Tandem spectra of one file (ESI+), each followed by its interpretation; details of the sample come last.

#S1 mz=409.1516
285.1133	212	C17H17O4+
299.1291	212
327.1232	215	C19H19O5+ (loss of CH6O4)
331.1235	339
345.1350	345
363.1480	239
373.1281	270	C20H21O7+ (loss of 2 H2O)
377.1316	340
391.1415	583
409.1516	999	precursor
Result: C20H25O9+; most likely C20H24O9 as [M+H]+. No structure assigned. Retention time: 190 s.

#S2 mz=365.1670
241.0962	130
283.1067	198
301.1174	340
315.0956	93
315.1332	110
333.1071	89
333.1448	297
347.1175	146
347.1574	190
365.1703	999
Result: Reads as metal adduct ion. Retention time: 191 s.

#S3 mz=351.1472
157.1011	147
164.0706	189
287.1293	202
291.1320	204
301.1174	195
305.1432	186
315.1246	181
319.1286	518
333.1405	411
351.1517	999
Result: Likely calcium adduct ion: CaC12H29N3O4S+. Retention time: 192 s.

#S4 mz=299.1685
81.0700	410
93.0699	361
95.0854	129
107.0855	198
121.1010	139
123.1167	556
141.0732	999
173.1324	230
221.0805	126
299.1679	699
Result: By mass alone: 123.1167 C9H15+, 121.1010 C9H13+, 107.0855 C8H11+, 95.0854 C7H11+, 93.0699 C7H9+, 81.0700 C6H9+. Formula candidates: C16H27O3S+, score 0.16. Retention time: 197 s.

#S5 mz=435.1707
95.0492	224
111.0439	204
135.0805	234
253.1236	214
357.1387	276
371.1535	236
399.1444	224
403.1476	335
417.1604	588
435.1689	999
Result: Losses from the precursor: H2O to 417.1604, CH2O2 + H2O to 371.1535. By mass alone: 135.0805 C9H11O+, 111.0439 C6H7O2+, 95.0492 C6H7O+. Retention time: 197 s.

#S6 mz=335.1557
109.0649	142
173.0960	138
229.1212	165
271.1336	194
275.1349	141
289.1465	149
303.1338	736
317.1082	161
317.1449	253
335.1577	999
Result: Likely calcium adduct ion: CaC12H29N3O3S+. Retention time: 199 s.

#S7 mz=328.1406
250.1072	465	C13H16NO4+ (loss of C2H6O3)
254.1025	333	C12H16NO5+ (loss of C3H6O2)
268.1169	318	C13H18NO5+ (loss of C2H4O2)
278.1027	453	C14H16NO5+ (loss of CH6O2)
293.1021	345	C15H17O6+ (loss of H2O + NH3)
293.1385	372
296.1130	999	C14H18NO6+ (loss of CH4O)
310.1295	577	C15H20NO6+ (loss of H2O)
311.1124	377	C15H19O7+ (loss of NH3)
328.1375	392	precursor
Result: C15H22NO7+; most likely C15H21NO7 as [M+H]+. No structure assigned. Retention time: 199 s.

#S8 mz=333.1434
226.0730	68
229.0976	237	C13H13N2O2+
241.0975	484	C14H13N2O2+ (loss of C3H8O3)
255.1141	130
268.0842	71
283.1077	681	C16H15N2O3+ (loss of CH6O2)
287.1300	49
301.1182	999	C16H17N2O4+ (loss of CH4O)
315.1309	94
333.1420	452	precursor
Result: C17H21N2O5+; most likely C17H20N2O5 as [M+H]+. No structure assigned. Retention time: 200 s.

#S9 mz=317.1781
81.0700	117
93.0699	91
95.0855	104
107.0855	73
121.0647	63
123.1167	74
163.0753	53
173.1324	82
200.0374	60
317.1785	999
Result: By mass alone: 173.1324 C13H17+, 123.1167 C9H15+, 107.0855 C8H11+, 95.0855 C7H11+, 93.0699 C7H9+, 81.0700 C6H9+. Formula candidates: C16H29O4S+, score 0.29. Retention time: 200 s.

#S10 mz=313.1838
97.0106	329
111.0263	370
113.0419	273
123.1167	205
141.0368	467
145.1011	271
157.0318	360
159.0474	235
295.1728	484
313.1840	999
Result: Losses from the precursor: H2O to 295.1728. Formula candidates: C17H29O3S+, score 0.82. Assuming C17H29O3S+: main product ions: 295.1728 C17H27O2S+, 159.0474 C7H11O2S+, 157.0318 C7H9O2S+, 145.1011 C11H13+, 141.0368 C7H9OS+, 123.1167 C9H15+, 113.0419 C6H9S+, 111.0263 C6H7S+, 97.0106 C5H5S+. Retention time: 200 s.

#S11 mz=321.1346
95.0490	307	C6H7O+
105.0698	323	C8H9+
151.0628	466
173.0959	356	C12H13O+
215.1056	335
275.1299	309
289.1205	999
289.1551	360
303.1270	540
303.1638	325
Result: Tentative composition C17H21O6+. This scan alone may not settle the call. Retention time: 202 s.

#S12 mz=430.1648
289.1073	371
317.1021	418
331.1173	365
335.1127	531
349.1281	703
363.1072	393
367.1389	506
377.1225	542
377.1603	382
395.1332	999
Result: Reads as metal adduct ion. Retention time: 204 s.

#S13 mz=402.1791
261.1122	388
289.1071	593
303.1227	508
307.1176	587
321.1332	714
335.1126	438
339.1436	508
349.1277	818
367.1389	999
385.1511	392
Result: Likely calcium adduct ion: CaC17H32NO7+. Retention time: 205 s.

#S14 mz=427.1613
173.0957	699	C12H13O+
243.1018	671	C15H15O3+
257.1167	831	C16H17O3+
285.1123	972	C17H17O4+
331.1183	889	C18H19O6+ (loss of C2H8O4)
345.1342	996	C19H21O6+ (loss of CH6O4)
349.1304	740
363.1463	816
391.1354	772
409.1475	999
Result: C20H27O10+; most likely C20H26O10 as [M+H]+. No structure assigned. Retention time: 206 s.

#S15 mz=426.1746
285.1121	335	C17H17O4+
331.1174	315	C18H19O6+ (loss of C2H9NO3)
345.1336	509	C19H21O6+ (loss of CH7NO3)
363.1440	604	C19H23O7+ (loss of CH5NO2)
373.1257	471
373.1691	321
391.1369	999
394.1492	468	C19H24NO8+ (loss of CH4O)
408.1659	437	C20H26NO8+ (loss of H2O)
409.1480	616	C20H25O9+ (loss of NH3)
Result: Composition C20H28NO9+; not identified further. Retention time: 206 s.

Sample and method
Source given for the study: environmental samples
MS platform: Q Exactive
Extract: solid phase extraction (PPL), methanol
Material: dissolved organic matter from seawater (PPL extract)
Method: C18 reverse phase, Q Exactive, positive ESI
Data set: Lab ETNP 2017 and 2018
